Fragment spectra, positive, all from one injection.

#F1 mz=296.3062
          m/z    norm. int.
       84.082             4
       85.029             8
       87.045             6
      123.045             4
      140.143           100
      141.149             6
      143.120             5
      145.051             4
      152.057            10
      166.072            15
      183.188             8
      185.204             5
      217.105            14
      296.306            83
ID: Best ion formula, uncertain: C18H38N3+. RT = 35 s.
Peaks: 84.082 C5H10N+ | 140.143 C9H18N+ | 296.306 C18H38N3+ precursor

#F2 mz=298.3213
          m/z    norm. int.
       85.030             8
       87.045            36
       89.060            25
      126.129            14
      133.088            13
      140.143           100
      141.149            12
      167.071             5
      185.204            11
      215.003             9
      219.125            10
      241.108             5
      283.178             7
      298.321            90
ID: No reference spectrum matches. Formula: undetermined. Fragments with one fitting formula: 140.143 C9H18N+, 89.060 C4H9O2+, 87.045 C4H7O2+. Often a marker: 89.060 (polyethylene glycol unit); isomers are possible. RT = 41 s

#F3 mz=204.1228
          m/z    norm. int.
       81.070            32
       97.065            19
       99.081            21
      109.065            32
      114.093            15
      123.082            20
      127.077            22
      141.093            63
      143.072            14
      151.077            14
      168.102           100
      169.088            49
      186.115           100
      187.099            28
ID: Composition C9H18NO4+; not identified further. This scan alone may not settle the call. RT = 47 s

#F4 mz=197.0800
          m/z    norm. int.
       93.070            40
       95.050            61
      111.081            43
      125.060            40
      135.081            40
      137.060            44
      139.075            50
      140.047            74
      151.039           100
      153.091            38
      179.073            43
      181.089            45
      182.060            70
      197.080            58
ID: C10H13O4+; most likely C10H12O4 as [M+H]+. No structure assigned. RT = 106 s.
Peaks: 93.070 C7H9+ | 95.050 C6H7O+ | 111.081 C7H11O+ (C3H2O3 lost) | 125.060 C7H9O2+ (C3H4O2 lost) | 135.081 C9H11O+ (CH2O3 lost) | 137.060 C8H9O2+ (C2H4O2 lost) | 139.075 C8H11O2+ (C2H2O2 lost) | 140.047 C7H8O3+• | 151.039 C8H7O3+ (C2H6O lost) | 153.091 C9H13O2+ (CO2 lost) | 197.080 C10H13O4+ precursor

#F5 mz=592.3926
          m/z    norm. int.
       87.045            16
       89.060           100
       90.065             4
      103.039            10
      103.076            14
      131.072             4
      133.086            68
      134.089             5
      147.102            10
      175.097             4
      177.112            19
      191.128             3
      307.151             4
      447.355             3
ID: C26H58NO13+; most likely C26H54O13 as [M+NH4]+. No structure assigned. Likely class: Organooxygen compounds. RT = 167 s.
Chance of each structure for C26H54O13 [M+NH4]+: 43% CCOCCOCCOCCOCCOCCOCCOCCOCCOCCOCCOCCOCCO | 5% OCCOCCOCCOCCOCCOCCCCOCCOCCOCCOCCOCCOCCO | 52% none of these
Peaks: 87.045 C4H7O2+ | 89.060 C4H9O2+ | 103.039 C4H7O3+ | 103.076 C5H11O2+ | 147.102 C7H15O3+ | 177.112 C8H17O4+

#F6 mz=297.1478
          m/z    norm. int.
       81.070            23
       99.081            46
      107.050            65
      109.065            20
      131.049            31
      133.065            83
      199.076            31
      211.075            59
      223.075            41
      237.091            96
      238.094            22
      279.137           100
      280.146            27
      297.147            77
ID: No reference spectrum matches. Tentative formulas, best first: C11H25N2O5S+ (89% of fragment height). Precursor loses H2O to 279.137. Fragments with one fitting formula: 109.065 C7H9O+, 107.050 C7H7O+, 99.081 C6H11O+, 81.070 C6H9+. RT = 182 s

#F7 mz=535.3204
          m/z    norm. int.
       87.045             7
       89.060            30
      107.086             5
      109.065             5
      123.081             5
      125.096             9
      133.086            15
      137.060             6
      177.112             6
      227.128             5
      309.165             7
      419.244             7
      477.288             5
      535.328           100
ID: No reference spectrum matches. Formula: undetermined. Fragments with one fitting formula: 109.065 C7H9O+, 107.086 C8H11+, 89.060 C4H9O2+, 87.045 C4H7O2+. Often a marker: 89.060 (polyethylene glycol unit); isomers are possible. RT = 235 s

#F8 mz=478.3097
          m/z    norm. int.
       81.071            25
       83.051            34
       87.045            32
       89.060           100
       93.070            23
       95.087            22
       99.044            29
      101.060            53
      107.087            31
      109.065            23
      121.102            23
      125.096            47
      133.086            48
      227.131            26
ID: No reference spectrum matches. Formula: undetermined. Fragments with one fitting formula: 121.102 C9H13+, 109.065 C7H9O+, 101.060 C5H9O2+, 99.044 C5H7O2+, 93.070 C7H9+, 89.060 C4H9O2+, 81.071 C6H9+. Often a marker: 89.060 (polyethylene glycol unit); isomers are possible. RT = 236 s

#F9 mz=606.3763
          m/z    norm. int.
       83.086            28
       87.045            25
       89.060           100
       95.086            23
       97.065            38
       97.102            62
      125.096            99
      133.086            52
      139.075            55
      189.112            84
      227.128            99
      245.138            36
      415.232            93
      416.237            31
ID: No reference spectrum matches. Formula: undetermined. Fragments with one fitting formula: 97.102 C7H13+, 97.065 C6H9O+, 95.086 C7H11+, 89.060 C4H9O2+, 87.045 C4H7O2+, 83.086 C6H11+. Often a marker: 89.060 (polyethylene glycol unit); isomers are possible. RT = 261 s

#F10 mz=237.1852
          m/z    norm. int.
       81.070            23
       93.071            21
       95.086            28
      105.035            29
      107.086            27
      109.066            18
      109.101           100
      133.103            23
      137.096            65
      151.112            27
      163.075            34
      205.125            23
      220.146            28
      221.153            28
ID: C15H25O2+; most likely C15H24O2 as [M+H]+. No structure assigned. RT = 267 s

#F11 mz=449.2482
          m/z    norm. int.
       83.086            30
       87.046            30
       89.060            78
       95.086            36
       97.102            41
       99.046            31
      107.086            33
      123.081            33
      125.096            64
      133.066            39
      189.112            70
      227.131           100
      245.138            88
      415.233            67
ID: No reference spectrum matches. Formula: undetermined. Fragments with one fitting formula: 107.086 C8H11+, 97.102 C7H13+, 95.086 C7H11+, 89.060 C4H9O2+, 83.086 C6H11+. Often a marker: 89.060 (polyethylene glycol unit); isomers are possible. RT = 270 s

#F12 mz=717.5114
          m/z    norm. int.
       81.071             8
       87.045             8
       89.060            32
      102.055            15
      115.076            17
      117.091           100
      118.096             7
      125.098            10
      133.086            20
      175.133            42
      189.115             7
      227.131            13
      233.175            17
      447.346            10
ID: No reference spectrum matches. Formula: undetermined. Fragments with one fitting formula: 117.091 C6H13O2+, 115.076 C6H11O2+, 102.055 C4H8NO2+, 89.060 C4H9O2+, 87.045 C4H7O2+, 81.071 C6H9+. Often a marker: 89.060 (polyethylene glycol unit); isomers are possible. RT = 289 s

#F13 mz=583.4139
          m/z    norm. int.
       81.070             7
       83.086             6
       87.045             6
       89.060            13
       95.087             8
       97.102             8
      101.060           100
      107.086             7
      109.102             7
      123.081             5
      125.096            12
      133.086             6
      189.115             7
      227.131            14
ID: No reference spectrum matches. Tentative formulas, best first: C40H55O3+ (81% of fragment height). Top candidate: [M+H]+ of C40H54O3. Under C40H55O3+: peaks explained: 109.102 C8H13+, 107.086 C8H11+, 101.060 C5H9O2+, 97.102 C7H13+, 87.045 C4H7O2+, 83.086 C6H11+, 81.070 C6H9+. RT = 299 s

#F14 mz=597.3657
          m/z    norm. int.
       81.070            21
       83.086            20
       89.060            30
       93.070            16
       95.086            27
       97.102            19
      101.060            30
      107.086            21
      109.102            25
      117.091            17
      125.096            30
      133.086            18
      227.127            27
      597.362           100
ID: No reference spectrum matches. Formula: undetermined. Fragments with one fitting formula: 117.091 C6H13O2+, 109.102 C8H13+, 107.086 C8H11+, 101.060 C5H9O2+, 97.102 C7H13+, 95.086 C7H11+, 93.070 C7H9+, 89.060 C4H9O2+, 83.086 C6H11+, 81.070 C6H9+. Often a marker: 89.060 (polyethylene glycol unit); isomers are possible. RT = 307 s

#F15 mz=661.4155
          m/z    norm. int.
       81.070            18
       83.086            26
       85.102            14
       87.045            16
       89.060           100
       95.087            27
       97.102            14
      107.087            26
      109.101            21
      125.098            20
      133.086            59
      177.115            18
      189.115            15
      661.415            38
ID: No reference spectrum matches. Formula: undetermined. Fragments with one fitting formula: 109.101 C8H13+, 97.102 C7H13+, 89.060 C4H9O2+, 87.045 C4H7O2+, 85.102 C6H13+, 83.086 C6H11+, 81.070 C6H9+. Often a marker: 89.060 (polyethylene glycol unit); isomers are possible. RT = 313 s

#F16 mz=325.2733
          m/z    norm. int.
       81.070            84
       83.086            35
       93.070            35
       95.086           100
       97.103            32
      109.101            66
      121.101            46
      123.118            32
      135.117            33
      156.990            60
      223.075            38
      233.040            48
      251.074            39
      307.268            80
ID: C20H37O3+; most likely C20H36O3 as [M+H]+. No structure assigned. RT = 314 s

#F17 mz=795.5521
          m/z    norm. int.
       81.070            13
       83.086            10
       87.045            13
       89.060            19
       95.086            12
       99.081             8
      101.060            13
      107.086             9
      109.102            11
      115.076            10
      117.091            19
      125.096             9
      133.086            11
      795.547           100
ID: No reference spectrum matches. Formula: undetermined. Fragments with one fitting formula: 117.091 C6H13O2+, 115.076 C6H11O2+, 109.102 C8H13+, 107.086 C8H11+, 101.060 C5H9O2+, 99.081 C6H11O+, 95.086 C7H11+, 89.060 C4H9O2+, 87.045 C4H7O2+, 83.086 C6H11+, 81.070 C6H9+. Often a marker: 89.060 (polyethylene glycol unit); isomers are possible. RT = 338 s

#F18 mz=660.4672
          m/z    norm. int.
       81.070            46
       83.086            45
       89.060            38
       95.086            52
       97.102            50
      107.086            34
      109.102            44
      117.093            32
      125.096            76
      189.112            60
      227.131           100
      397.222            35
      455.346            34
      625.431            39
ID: Composition C35H66NO10+; not identified further. Likely class: Glycerolipids. This scan alone may not settle the call. RT = 350 s.
Peaks: 81.070 C6H9+ | 83.086 C6H11+ | 95.086 C7H11+ | 97.102 C7H13+ | 107.086 C8H11+ | 109.102 C8H13+ | 189.112 C9H17O4+ | 227.131 C15H17NO+• | 625.431 C35H61O9+ (H2O + NH3 lost)

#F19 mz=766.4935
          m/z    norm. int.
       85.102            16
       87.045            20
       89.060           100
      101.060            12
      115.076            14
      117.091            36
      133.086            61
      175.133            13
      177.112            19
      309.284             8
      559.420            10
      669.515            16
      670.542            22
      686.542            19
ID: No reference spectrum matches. Formula: undetermined. Fragments with one fitting formula: 117.091 C6H13O2+, 115.076 C6H11O2+, 101.060 C5H9O2+, 89.060 C4H9O2+, 87.045 C4H7O2+, 85.102 C6H13+. Often a marker: 89.060 (polyethylene glycol unit); isomers are possible. RT = 379 s

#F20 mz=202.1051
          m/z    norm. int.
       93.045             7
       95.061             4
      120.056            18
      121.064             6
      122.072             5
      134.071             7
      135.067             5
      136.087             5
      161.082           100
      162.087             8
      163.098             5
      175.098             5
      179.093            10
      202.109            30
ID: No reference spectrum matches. Formula: undetermined. Fragments with one fitting formula: 135.067 C6H7N4+, 134.071 C7H8N3+, 120.056 C6H6N3+, 93.045 C5H5N2+. RT = 380 s

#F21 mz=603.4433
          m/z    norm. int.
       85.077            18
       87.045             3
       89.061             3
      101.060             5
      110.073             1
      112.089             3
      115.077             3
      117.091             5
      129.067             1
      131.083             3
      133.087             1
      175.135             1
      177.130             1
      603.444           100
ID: Composition C31H64NaO9+; not identified further. This ion alone may not settle the call. RT = 380 s

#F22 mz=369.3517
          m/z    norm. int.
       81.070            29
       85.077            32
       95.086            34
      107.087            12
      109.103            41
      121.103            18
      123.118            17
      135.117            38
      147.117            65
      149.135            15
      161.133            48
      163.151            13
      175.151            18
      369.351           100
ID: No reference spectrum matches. Formula: undetermined. Fragments with one fitting formula: 161.133 C12H17+, 147.117 C11H15+, 135.117 C10H15+, 95.086 C7H11+, 85.077 C4H9N2+, 81.070 C6H9+. RT = 408 s

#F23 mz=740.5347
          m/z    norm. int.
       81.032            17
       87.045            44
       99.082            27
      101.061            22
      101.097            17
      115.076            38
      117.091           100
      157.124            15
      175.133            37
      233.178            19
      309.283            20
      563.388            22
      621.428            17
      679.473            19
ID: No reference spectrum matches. Formula: undetermined. Fragments with one fitting formula: 117.091 C6H13O2+, 115.076 C6H11O2+, 87.045 C4H7O2+. RT = 426 s

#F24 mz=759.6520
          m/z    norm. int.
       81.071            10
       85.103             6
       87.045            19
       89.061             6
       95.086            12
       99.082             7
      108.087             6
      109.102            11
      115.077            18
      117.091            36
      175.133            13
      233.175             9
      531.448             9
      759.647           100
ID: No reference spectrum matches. Formula: undetermined. Fragments with one fitting formula: 117.091 C6H13O2+, 109.102 C8H13+, 95.086 C7H11+, 87.045 C4H7O2+, 81.071 C6H9+. RT = 429 s

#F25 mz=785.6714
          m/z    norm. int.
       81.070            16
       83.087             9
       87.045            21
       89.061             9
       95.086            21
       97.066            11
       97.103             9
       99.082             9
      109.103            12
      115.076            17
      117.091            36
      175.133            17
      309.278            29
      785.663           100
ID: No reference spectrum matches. Formula: undetermined. Fragments with one fitting formula: 117.091 C6H13O2+, 115.076 C6H11O2+, 95.086 C7H11+, 87.045 C4H7O2+, 81.070 C6H9+. RT = 429 s

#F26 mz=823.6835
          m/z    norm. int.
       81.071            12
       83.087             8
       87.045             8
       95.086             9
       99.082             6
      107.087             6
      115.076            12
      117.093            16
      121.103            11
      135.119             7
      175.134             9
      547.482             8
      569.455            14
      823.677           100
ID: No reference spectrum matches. Formula: undetermined. Fragments with one fitting formula: 115.076 C6H11O2+, 95.086 C7H11+, 81.071 C6H9+. RT = 430 s

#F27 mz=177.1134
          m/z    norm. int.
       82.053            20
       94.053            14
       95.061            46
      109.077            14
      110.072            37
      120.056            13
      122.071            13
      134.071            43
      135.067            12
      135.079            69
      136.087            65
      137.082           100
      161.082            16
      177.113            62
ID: Composition C9H13N4+; not identified further. This scan alone may not settle the call. RT = 445 s.
Peaks: 94.053 C5H6N2+• | 95.061 C5H7N2+ (C4H6N2 lost) | 109.077 C6H9N2+ (C3H4N2 lost) | 110.072 C5H8N3+ (C4H5N lost) | 120.056 C6H6N3+ (C3H7N lost) | 122.071 C6H8N3+ (C3H5N lost) | 134.071 C7H8N3+ (C2H5N lost) | 135.067 C6H7N4+ (C3H6 lost) | 135.079 C7H9N3+• | 136.087 C7H10N3+ (C2H3N lost) | 137.082 C6H9N4+ (C3H4 lost) | 161.082 C8H9N4+ (CH4 lost) | 177.113 C9H13N4+ precursor

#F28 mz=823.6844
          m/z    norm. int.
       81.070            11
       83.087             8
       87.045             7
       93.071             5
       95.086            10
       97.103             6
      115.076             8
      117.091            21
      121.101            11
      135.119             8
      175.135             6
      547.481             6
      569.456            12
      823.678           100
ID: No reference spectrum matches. Formula: undetermined. Fragments with one fitting formula: 121.101 C9H13+, 117.091 C6H13O2+, 115.076 C6H11O2+, 95.086 C7H11+, 81.070 C6H9+. RT = 458 s

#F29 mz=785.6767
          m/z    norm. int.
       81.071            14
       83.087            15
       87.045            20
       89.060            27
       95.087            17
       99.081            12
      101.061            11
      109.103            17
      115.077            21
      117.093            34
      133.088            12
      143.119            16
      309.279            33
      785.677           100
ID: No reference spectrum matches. Formula: undetermined. Fragments with one fitting formula: 99.081 C6H11O+, 89.060 C4H9O2+. Often a marker: 89.060 (polyethylene glycol unit); isomers are possible. RT = 463 s

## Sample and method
Source given for the study: environmental samples
Mass spectrometer: Q Exactive
Preparation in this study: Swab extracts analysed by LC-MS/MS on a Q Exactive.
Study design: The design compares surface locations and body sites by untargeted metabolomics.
Sample metadata: area: passenger; material: car surface swab
Dataset: MS Human habitat Group 3
